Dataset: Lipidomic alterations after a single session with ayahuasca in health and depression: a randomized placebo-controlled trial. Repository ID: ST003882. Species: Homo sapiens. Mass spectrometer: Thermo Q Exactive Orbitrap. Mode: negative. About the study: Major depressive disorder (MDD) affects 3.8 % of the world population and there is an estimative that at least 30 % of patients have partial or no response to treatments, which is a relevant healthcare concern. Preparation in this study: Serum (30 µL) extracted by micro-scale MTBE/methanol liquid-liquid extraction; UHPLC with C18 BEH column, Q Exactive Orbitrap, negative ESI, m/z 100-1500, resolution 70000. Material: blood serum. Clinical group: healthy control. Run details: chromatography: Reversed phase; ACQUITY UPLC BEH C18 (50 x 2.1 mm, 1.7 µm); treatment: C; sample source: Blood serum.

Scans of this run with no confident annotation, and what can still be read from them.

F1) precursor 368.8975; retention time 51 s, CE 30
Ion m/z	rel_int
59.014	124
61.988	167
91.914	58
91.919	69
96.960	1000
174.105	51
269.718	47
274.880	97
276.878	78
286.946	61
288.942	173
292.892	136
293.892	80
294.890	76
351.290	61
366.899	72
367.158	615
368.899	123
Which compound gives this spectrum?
Likely inorganic or metal-containing ion. Estimated probability 0.80. The spectrum may be mixed.

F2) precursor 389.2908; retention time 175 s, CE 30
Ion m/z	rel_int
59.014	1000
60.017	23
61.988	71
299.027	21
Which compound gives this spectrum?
The ion is C21H41O6-. A better scan would help confirm this. Estimated probability 0.94. The spectrum may be mixed.
Annotated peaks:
59.014 C2H3O2-

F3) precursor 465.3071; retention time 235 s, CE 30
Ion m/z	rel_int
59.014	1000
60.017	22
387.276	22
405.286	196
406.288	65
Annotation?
Formula candidates: C23H45O9- (68% of fragment height). If C23H45O9-: main product ions: 405.286 C21H41O7-, 59.014 C2H3O2-. Losses from the precursor: C2H4O2 to 405.286.

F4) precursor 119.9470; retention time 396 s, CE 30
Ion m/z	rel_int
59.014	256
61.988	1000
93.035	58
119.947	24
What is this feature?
No annotation.

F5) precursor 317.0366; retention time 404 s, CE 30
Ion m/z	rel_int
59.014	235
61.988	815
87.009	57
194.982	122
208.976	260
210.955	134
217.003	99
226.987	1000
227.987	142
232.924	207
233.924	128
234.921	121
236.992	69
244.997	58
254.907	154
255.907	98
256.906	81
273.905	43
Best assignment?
Likely inorganic or metal-containing ion. Estimated probability 0.80.

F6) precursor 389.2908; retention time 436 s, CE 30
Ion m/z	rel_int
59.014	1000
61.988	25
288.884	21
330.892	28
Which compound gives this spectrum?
Best ion formula, uncertain: C21H41O6-. Estimated probability 0.82. The spectrum may be mixed.
Annotated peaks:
59.014 C2H3O2-

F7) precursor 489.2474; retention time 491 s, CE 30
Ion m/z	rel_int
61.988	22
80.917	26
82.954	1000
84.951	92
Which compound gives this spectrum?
Formula candidates: C21H42ClO10- (62% of fragment height).

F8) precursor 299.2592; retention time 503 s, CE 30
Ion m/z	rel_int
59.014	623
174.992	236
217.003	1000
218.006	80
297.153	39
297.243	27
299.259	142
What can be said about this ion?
Best ion formula, uncertain: C18H35O3-. Some main peaks are unassigned, so the spectrum may be mixed. The spectrum may be mixed.

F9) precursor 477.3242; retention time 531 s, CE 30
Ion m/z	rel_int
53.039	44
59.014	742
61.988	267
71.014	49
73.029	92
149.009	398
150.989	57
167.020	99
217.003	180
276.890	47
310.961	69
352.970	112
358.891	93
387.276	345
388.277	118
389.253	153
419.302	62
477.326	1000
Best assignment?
Small ions: 73.029 C3H5O2-, 71.014 C3H3O2-, 59.014 C2H3O2-.

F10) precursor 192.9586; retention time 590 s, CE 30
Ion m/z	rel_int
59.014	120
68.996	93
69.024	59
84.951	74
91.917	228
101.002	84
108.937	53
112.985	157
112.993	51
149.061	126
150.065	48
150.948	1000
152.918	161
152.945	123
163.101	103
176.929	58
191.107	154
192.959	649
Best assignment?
Reads as calcium adduct ion (CaC4H6O4Cl-). Estimated probability 0.50.

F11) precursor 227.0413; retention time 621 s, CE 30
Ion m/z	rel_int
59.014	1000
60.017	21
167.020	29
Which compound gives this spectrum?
Formula candidates: C6H11O9- (83% of fragment height); C7H15O4S2- (72% of fragment height). Small ions: 59.014 C2H3O2-.

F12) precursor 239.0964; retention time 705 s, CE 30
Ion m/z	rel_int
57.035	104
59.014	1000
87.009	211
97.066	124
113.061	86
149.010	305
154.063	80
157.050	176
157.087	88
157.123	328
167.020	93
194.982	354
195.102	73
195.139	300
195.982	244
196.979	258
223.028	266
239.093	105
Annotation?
Small ions: 157.123 C9H17O2-, 97.066 C6H9O-, 59.014 C2H3O2-, 57.035 C3H5O-. The spectrum may be mixed.

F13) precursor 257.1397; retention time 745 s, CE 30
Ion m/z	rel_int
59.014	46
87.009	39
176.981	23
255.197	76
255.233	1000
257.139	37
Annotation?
Best ion formula, uncertain: C13H21O5-. Another ion of the same compound would help confirm this. Some main peaks are unassigned, so the spectrum may be mixed. The spectrum may be mixed.

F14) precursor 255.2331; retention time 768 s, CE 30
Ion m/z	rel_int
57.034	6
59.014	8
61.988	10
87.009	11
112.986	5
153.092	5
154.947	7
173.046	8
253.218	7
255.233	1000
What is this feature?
The ion is C16H31O2-.

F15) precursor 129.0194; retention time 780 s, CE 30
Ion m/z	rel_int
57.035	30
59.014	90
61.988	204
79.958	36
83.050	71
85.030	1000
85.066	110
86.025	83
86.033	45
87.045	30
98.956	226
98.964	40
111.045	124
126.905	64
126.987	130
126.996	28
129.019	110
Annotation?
Best ion formula, uncertain: C5H5O4-. This spectrum alone may not be enough to confirm it. Estimated probability 0.84. The spectrum may be mixed.
Annotated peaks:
59.014 C2H3O2- (loss of C3H2O2)
85.030 C4H5O2- (loss of CO2)
129.019 C5H5O4- (precursor)

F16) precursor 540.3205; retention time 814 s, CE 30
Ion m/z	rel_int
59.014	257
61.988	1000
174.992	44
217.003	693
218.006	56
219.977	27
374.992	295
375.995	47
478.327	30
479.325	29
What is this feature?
Formula candidates: C25H50NO9S- (67% of fragment height). Small ions: 59.014 C2H3O2-.
